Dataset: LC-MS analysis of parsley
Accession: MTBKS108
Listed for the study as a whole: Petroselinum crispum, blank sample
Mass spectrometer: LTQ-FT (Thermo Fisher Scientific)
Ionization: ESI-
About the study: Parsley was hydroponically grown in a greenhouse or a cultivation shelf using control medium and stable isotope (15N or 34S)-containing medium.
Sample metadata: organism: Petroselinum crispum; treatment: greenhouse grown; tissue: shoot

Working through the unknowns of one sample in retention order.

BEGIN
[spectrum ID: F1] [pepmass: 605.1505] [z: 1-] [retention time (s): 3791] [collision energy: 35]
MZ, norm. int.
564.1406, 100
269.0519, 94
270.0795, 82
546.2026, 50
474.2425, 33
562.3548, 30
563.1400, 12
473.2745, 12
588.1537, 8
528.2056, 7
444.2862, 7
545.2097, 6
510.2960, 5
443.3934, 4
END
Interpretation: Best ion formula, uncertain: C28H29O15-. This scan alone may not settle the call. Some main peaks are unassigned, so the spectrum may be mixed.

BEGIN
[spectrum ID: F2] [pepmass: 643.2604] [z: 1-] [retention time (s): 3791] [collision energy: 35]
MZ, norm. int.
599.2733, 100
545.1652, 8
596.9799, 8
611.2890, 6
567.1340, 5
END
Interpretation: Tentative formulas, best first: C30H43O15- (35% of fragment height).

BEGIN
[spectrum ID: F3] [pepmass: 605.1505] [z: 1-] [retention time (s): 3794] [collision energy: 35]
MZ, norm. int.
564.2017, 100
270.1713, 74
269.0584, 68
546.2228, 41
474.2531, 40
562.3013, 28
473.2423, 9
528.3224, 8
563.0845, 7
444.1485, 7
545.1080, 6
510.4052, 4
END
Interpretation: Best ion formula, uncertain: C28H29O15-. This scan alone may not settle the call. Some main peaks are unassigned, so the spectrum may be mixed.

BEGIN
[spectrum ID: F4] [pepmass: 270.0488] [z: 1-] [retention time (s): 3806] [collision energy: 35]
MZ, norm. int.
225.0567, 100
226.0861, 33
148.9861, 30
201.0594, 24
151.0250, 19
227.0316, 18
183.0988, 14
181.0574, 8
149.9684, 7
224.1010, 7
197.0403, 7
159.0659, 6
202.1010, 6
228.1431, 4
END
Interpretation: Best ion formula, uncertain: C15H9O5-. What was isolated is the M+1 isotope of that ion.

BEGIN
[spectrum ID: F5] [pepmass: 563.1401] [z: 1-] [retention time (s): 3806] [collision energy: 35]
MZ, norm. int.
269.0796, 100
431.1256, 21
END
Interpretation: Ion formula C26H27O14-; adduct and structure open. This scan alone may not settle the call.

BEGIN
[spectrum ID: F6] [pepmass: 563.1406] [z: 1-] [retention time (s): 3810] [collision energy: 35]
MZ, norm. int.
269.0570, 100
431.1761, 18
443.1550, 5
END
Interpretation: Ion formula C26H27O14-; adduct and structure open. This scan alone may not settle the call. Some main peaks are unassigned, so the spectrum may be mixed.

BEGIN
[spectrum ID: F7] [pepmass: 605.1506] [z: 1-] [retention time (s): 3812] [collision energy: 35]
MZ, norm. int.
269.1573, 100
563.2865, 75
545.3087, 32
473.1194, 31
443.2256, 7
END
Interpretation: Best ion formula, uncertain: C28H29O15-. This scan alone may not settle the call. Some main peaks are unassigned, so the spectrum may be mixed.

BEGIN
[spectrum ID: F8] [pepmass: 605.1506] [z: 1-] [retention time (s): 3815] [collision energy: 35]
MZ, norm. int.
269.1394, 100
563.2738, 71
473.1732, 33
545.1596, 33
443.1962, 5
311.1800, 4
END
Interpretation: Best ion formula, uncertain: C28H29O15-. This scan alone may not settle the call. Some main peaks are unassigned, so the spectrum may be mixed.

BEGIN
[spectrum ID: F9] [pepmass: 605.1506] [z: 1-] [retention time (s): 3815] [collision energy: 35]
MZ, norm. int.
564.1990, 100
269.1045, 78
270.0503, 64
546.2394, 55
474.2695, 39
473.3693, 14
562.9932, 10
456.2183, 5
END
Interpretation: Best ion formula, uncertain: C28H29O15-. This scan alone may not settle the call. Some main peaks are unassigned, so the spectrum may be mixed.

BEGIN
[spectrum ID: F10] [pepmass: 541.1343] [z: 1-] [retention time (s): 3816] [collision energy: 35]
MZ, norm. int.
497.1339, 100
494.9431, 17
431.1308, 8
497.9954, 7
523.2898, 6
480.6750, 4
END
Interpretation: Tentative formulas, best first: C21H26N4O11P- (30% of fragment height).

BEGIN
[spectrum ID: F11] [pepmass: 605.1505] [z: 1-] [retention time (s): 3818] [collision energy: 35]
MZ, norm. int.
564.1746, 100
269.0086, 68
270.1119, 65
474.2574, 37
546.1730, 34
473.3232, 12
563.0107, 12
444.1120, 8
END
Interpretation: Best ion formula, uncertain: C28H29O15-. This scan alone may not settle the call. Some main peaks are unassigned, so the spectrum may be mixed.

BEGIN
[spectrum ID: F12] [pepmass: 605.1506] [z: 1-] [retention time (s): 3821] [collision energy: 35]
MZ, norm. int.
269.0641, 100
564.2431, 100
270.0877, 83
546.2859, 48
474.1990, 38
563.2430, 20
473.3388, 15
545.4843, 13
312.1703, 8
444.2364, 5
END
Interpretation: Ion formula C28H29O15-; adduct and structure open. This scan alone may not settle the call. Some main peaks are unassigned, so the spectrum may be mixed.

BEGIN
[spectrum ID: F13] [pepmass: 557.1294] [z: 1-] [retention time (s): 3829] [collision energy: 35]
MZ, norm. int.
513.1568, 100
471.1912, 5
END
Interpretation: Tentative formulas, best first: C28H29O8S2- (67% of fragment height).

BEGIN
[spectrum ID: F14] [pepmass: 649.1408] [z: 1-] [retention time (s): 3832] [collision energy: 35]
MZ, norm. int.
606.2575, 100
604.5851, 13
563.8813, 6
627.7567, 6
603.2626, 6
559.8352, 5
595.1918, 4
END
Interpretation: Best ion formula, uncertain: C29H29O17-. Some main peaks are unassigned, so the spectrum may be mixed.

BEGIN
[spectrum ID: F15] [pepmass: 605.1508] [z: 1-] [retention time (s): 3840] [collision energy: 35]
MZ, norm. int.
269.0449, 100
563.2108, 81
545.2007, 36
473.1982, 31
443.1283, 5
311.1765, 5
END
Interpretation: Best ion formula, uncertain: C28H29O15-. This scan alone may not settle the call. Some main peaks are unassigned, so the spectrum may be mixed.
